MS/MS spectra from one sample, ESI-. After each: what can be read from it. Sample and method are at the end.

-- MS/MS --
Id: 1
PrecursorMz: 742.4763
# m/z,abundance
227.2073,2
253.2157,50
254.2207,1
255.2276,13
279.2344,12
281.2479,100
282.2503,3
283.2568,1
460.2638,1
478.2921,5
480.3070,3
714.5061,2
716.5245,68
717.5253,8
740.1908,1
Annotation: A weak lead: PE O-36:6, C41H72NO7P, [M+Na-2H]-. This ion alone may not settle the call. RT = 147 s.
Fragment ions: m/z 279.2344 C18H31O2-

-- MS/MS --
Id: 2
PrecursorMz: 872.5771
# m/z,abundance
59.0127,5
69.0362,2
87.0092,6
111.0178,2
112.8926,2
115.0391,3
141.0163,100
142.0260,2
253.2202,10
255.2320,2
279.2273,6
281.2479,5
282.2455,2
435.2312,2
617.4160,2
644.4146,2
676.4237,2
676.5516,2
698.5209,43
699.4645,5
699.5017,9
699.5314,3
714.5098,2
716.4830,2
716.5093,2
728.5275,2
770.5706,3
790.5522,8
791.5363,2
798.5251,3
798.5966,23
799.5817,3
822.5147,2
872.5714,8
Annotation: Tentative composition C48H84NNaO9P-. This ion alone may not settle the call. RT = 146 s.
Fragment ions: m/z 59.0127 C2H3O2- | m/z 87.0092 C3H3O3- | m/z 141.0163 C4H6NaO4- | m/z 699.4645 C38H68O9P- | m/z 872.5714 precursor

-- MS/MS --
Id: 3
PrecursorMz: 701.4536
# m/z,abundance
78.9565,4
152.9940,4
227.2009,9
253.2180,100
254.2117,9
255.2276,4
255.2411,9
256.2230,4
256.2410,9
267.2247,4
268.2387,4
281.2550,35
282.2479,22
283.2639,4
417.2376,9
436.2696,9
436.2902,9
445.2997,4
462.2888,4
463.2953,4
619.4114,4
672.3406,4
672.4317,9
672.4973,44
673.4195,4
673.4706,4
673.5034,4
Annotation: A weak lead: PA O-36:5, C39H69O7P, [M+Na-2H]-. This ion alone may not settle the call. The spectrum may be mixed. RT = 148 s.
Fragment ions: m/z 152.9940 CH7NaO5P- | m/z 227.2009 C14H27O2- | m/z 253.2180 C16H29O2- | m/z 283.2639 C18H35O2- | m/z 673.4195 C37H63NaO7P- (C2H4 lost)

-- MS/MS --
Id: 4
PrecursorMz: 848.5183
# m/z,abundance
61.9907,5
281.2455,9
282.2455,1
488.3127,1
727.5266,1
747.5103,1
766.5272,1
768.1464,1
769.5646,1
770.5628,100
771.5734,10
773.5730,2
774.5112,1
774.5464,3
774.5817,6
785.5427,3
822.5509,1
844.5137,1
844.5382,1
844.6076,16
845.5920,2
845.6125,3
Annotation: Tentative composition C44H80ClNO10P-. This ion alone may not settle the call. Some main peaks are unassigned, so the spectrum may be mixed. RT = 143 s

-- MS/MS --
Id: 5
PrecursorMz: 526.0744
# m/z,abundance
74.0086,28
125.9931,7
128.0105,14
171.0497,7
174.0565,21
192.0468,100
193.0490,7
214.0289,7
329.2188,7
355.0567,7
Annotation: Not annotated. The spectrum may be mixed. RT = 153 s

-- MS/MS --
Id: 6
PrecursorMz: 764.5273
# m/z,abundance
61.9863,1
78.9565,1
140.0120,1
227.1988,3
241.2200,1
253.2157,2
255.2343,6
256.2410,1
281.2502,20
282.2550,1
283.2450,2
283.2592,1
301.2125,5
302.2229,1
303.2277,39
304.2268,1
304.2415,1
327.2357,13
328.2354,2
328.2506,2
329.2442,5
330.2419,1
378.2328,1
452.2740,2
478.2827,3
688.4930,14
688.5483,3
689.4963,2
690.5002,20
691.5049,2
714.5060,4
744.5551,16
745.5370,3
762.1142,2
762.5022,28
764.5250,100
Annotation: Composition C43H75NO8P-; not identified further. A better scan would help confirm this. RT = 146 s

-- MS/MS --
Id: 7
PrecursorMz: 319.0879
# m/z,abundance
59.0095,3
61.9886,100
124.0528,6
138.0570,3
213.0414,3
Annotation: Ranked ion formulas (unconfirmed): C14H15N4O3S- (score 0.17, explains 90%). RT = 140 s

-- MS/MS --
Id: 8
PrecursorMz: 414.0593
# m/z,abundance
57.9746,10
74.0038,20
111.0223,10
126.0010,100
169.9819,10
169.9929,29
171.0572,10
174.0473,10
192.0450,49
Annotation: Ranked ion formulas (unconfirmed): C19H16N3O4S2- (score 0.36, explains 100%). RT = 157 s

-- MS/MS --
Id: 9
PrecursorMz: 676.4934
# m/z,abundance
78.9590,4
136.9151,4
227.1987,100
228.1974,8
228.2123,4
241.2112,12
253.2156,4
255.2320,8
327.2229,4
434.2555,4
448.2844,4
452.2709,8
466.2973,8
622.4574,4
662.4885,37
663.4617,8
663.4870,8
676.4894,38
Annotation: Composition C36H71NO8P-; not identified further. RT = 149 s

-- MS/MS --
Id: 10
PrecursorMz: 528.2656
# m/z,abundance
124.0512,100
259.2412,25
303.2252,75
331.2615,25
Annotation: Tentative composition C24H44NNaO8P-. This ion alone may not settle the call. The spectrum may be mixed. RT = 145 s

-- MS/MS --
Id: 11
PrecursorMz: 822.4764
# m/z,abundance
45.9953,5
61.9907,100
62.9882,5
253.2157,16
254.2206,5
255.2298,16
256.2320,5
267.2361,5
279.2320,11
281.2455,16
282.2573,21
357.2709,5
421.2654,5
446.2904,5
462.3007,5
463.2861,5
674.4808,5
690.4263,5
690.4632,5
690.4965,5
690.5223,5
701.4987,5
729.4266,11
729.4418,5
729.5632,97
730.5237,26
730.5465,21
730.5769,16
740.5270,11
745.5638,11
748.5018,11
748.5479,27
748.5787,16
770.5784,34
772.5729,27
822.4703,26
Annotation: Tentative composition C45H74ClNO8P-. This ion alone may not settle the call. Some main peaks are unassigned, so the spectrum may be mixed. RT = 143 s

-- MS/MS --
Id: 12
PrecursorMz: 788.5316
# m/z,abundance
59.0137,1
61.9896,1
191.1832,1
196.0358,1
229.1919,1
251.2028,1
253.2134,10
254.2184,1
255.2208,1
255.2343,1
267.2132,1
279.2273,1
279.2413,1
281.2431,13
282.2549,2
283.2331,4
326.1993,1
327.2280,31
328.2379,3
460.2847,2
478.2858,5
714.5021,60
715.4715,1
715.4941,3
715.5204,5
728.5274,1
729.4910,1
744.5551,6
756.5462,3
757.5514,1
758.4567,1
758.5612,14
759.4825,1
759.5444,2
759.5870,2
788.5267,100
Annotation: Composition C45H75NO8P-; not identified further. A better scan would help confirm this. RT = 144 s

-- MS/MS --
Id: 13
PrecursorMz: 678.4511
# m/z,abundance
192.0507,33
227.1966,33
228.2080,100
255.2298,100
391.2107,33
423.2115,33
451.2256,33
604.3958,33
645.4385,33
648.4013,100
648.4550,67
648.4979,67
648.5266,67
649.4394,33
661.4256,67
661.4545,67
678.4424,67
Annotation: Tentative composition C35H67NO9P-. The selected precursor is its M+2 isotope peak. The spectrum may be mixed. RT = 148 s

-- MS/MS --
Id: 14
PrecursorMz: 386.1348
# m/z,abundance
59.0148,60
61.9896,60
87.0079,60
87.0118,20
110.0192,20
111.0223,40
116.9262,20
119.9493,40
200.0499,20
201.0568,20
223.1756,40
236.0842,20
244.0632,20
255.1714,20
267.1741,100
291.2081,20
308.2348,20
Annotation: By mass alone: 87.0079 C3H3O3-, 59.0148 C2H3O2-. The spectrum may be mixed. RT = 159 s

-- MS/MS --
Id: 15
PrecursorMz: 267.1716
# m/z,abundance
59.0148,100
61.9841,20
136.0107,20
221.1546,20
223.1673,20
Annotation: By mass alone: 59.0148 C2H3O2-. Ranked ion formulas (unconfirmed): C14H23N2O3- (score 0.33, explains 52%). RT = 147 s

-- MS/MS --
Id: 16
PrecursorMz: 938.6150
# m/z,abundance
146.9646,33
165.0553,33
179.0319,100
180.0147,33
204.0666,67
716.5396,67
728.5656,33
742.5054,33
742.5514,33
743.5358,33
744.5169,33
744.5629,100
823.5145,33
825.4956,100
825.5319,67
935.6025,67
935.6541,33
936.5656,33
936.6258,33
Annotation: Tentative composition C49H90NNaO12P-. This ion alone may not settle the call. RT = 148 s.
Fragment ions: m/z 165.0553 C9H9O3- | m/z 179.0319 C7H8NaO4- | m/z 180.0147 C4H6NO7- | m/z 204.0666 C11H10NO3- | m/z 823.5145 C43H77NaO11P- | m/z 825.4956 C42H75NaO12P-

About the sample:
Species: Homo sapiens
Instrument: ABI Sciex 6600 TripleTOF
This injection: genotype: circLARP2 knockout; material: Cultured cells; strain: PLC/PRF/5 (PLC) hepatocellular carcinoma cell line; chromatography: HILIC; ACQUITY UPLC BEH Amide (100 x 2.1mm,1.7um)
Dataset: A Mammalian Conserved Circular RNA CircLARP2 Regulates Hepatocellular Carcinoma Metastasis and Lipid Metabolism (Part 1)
